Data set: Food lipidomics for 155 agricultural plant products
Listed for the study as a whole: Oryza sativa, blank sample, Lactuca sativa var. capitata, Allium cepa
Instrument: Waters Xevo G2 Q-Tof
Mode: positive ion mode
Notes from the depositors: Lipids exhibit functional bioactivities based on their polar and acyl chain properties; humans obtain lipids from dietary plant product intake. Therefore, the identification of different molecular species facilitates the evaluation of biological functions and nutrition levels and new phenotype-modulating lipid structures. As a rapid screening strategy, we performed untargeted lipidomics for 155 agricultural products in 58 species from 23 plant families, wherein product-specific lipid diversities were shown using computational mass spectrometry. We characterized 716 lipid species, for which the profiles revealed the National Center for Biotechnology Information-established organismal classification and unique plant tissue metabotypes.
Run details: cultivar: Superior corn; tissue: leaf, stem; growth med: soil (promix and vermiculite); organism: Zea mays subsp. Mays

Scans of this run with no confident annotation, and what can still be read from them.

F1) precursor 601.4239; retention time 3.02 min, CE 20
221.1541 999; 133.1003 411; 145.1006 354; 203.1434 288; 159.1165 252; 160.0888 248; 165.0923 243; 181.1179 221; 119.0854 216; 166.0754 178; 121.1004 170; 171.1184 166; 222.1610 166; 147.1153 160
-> Best ion formula, uncertain: C40H57O4+. This scan alone may not settle the call. Estimated probability 0.90.
Peak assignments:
- m/z 119.0854 C9H11+
- m/z 121.1004 C9H13+
- m/z 133.1003 C10H13+
- m/z 145.1006 C11H13+
- m/z 159.1165 C12H15+
- m/z 160.0888 C11H12O+•
- m/z 203.1434 C14H19O+
- m/z 221.1541 C14H21O2+
- m/z 222.1610 C14H22O2+•

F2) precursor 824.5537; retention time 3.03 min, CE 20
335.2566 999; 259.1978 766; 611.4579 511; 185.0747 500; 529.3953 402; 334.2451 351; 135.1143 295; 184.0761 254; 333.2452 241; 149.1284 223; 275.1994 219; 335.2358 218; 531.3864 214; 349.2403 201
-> By mass alone: 149.1284 C6H17N2O2+.

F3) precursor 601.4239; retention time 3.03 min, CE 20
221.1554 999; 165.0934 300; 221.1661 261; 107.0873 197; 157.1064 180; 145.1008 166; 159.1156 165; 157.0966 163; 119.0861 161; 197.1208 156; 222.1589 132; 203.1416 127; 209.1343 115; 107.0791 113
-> Best ion formula, uncertain: C40H57O4+. This scan alone may not settle the call.

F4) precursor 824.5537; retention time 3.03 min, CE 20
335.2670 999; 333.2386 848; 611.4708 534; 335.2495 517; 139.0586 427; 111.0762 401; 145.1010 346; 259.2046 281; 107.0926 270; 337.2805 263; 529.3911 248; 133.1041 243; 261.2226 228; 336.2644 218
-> By mass alone: 145.1010 C11H13+.

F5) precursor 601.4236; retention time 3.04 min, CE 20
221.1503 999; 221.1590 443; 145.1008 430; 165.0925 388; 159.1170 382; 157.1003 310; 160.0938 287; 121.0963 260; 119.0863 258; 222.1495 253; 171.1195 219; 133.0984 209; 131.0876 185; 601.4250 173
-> Ion formula C40H57O4+; adduct and structure open. Much of the strong signal is not assigned to this ion.

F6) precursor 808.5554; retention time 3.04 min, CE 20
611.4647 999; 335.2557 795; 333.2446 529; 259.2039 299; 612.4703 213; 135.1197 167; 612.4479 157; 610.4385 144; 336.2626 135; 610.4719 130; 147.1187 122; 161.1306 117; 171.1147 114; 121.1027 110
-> Unassigned.

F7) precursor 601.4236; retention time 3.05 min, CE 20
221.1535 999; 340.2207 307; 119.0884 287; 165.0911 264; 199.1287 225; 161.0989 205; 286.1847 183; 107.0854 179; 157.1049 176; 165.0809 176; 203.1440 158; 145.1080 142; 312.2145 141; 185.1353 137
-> Ion formula C40H57O4+; adduct and structure open. This scan alone may not settle the call. Much of the strong signal is not assigned to this ion.

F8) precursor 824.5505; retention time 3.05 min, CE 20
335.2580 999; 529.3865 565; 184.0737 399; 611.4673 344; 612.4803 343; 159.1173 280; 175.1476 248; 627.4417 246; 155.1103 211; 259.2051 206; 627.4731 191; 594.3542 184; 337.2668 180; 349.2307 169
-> By mass alone: 159.1173 C12H15+.

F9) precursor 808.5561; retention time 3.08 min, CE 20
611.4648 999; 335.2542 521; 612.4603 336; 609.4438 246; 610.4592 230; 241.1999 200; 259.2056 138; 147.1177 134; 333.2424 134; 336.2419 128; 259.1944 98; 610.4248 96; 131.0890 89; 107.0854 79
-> By mass alone: 147.1177 C11H15+, 107.0854 C8H11+.

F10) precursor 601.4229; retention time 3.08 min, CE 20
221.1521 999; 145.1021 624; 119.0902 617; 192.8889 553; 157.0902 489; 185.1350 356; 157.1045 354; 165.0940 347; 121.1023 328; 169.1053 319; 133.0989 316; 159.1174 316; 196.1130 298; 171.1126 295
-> Ion formula C40H57O4+; adduct and structure open. This scan alone may not settle the call. Much of the strong signal is not assigned to this ion.

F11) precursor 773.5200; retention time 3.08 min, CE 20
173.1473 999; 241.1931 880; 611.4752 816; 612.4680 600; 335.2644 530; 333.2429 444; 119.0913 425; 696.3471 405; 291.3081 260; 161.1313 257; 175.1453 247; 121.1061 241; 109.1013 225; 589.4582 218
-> By mass alone: 109.1013 C8H13+.

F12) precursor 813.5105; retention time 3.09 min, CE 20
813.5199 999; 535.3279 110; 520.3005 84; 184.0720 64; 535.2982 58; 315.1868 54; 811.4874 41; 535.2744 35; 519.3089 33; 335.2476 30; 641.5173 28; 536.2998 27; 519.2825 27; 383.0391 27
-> Unassigned.

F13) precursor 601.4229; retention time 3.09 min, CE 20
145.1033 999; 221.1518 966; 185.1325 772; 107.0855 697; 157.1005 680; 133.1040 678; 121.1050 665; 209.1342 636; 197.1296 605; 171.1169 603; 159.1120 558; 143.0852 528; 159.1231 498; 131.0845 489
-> Ion formula C40H57O4+; adduct and structure open. This scan alone may not settle the call.

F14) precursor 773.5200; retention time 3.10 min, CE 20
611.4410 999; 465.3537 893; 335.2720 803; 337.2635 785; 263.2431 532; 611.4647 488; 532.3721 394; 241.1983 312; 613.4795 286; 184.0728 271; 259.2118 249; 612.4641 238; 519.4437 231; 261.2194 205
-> No annotation.

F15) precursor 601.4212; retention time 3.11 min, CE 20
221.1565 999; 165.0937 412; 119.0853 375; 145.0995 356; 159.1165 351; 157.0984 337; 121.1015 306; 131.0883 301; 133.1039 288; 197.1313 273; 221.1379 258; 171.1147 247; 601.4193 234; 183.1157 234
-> Ion formula C40H57O4+; adduct and structure open. This scan alone may not settle the call. Much of the strong signal is not assigned to this ion.

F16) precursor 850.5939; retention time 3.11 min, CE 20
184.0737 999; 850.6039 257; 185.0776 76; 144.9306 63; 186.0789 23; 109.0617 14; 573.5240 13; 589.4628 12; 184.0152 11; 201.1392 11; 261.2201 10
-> C48H85NO9P+; most likely C48H84NO9P as [M+H]+. No structure assigned. This scan alone may not settle the call. Estimated probability 0.78.
Peak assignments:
- m/z 184.0737 C5H15NO4P+
- m/z 850.6039 C48H85NO9P+ (precursor)

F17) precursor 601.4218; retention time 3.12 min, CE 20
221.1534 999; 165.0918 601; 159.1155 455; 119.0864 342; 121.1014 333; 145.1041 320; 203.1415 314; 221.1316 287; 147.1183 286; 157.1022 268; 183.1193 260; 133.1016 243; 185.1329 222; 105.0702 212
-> Ion formula C40H57O4+; adduct and structure open.

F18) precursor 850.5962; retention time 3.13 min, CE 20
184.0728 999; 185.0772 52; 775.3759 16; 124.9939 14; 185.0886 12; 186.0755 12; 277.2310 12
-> C48H85NO9P+; most likely C48H84NO9P as [M+H]+. No structure assigned. Class: Glycerophospholipids. This scan alone may not settle the call. Estimated probability 0.78.
Peak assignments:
- m/z 184.0728 C5H15NO4P+

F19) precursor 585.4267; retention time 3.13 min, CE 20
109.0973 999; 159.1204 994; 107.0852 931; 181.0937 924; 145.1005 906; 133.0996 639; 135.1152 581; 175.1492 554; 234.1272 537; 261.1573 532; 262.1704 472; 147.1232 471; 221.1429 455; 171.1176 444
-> Ion formula C40H57O3+; adduct and structure open. Much of the strong signal is not assigned to this ion.

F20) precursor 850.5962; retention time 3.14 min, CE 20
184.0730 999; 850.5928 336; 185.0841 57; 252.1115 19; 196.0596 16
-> C48H85NO9P+; most likely C48H84NO9P as [M+H]+. No structure assigned. This scan alone may not settle the call. Estimated probability 0.78.
Peak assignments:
- m/z 184.0730 C5H15NO4P+
- m/z 850.5928 C48H85NO9P+ (precursor)

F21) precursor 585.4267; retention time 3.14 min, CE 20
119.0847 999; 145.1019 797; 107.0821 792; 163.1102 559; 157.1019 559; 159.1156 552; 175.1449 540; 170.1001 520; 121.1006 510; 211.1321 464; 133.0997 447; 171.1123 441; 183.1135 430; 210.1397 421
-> Ion formula C40H57O3+; adduct and structure open. This scan alone may not settle the call.

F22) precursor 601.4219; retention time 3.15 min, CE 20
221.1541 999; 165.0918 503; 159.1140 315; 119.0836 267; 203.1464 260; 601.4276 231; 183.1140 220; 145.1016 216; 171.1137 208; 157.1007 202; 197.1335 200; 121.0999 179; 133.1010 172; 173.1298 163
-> Ion formula C40H57O4+; adduct and structure open. This scan alone may not settle the call.

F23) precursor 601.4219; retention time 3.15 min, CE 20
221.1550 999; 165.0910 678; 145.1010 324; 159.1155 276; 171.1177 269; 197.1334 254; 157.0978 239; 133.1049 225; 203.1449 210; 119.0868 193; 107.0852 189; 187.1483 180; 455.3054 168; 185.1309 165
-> Ion formula C40H57O4+; adduct and structure open.

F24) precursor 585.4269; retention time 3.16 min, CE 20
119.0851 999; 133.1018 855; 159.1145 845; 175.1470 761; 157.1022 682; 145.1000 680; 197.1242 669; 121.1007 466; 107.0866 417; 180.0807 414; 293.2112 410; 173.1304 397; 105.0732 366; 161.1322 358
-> Ion formula C40H57O3+; adduct and structure open. Much of the strong signal is not assigned to this ion.

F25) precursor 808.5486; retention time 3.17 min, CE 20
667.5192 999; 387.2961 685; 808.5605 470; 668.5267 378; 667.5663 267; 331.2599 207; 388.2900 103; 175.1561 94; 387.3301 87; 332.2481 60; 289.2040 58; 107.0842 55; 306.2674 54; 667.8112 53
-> Probably PE 40:6;O, C45H78NO9P, as [M+H]+. Estimated probability 0.79.
Peak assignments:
- m/z 667.5192 C43H72O3P+
- m/z 667.5663 C44H75O4+
- m/z 668.5267 C42H70NO5+

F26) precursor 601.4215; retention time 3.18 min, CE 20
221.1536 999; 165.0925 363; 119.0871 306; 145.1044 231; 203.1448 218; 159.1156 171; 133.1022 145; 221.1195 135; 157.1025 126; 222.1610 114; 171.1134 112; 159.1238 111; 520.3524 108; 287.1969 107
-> Ion formula C40H57O4+; adduct and structure open. This scan alone may not settle the call.

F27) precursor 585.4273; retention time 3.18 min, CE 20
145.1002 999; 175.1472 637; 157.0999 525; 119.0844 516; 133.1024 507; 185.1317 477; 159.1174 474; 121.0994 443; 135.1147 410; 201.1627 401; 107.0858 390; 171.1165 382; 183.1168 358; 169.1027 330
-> Ion formula C40H57O3+; adduct and structure open. This scan alone may not settle the call.

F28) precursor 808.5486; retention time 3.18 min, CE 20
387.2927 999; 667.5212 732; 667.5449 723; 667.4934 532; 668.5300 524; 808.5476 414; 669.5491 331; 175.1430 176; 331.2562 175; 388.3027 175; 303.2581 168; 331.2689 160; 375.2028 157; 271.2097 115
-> Probably PE 40:6;O, C45H78NO9P, as [M+H]+. This scan alone may not settle the call. Estimated probability 0.76.
Peak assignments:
- m/z 387.2927 C28H37N+•
- m/z 667.5212 C43H72O3P+
- m/z 667.5449 C40H76O5P+
- m/z 668.5300 C43H73O3P+•
- m/z 669.5491 C43H73O5+
- m/z 808.5476 C45H79NO9P+ (precursor)

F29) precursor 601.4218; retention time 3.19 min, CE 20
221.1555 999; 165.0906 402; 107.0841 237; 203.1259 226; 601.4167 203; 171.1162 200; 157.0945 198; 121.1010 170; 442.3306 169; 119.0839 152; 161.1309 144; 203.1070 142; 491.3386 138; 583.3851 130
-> Ion formula C40H57O4+; adduct and structure open. This scan alone may not settle the call.
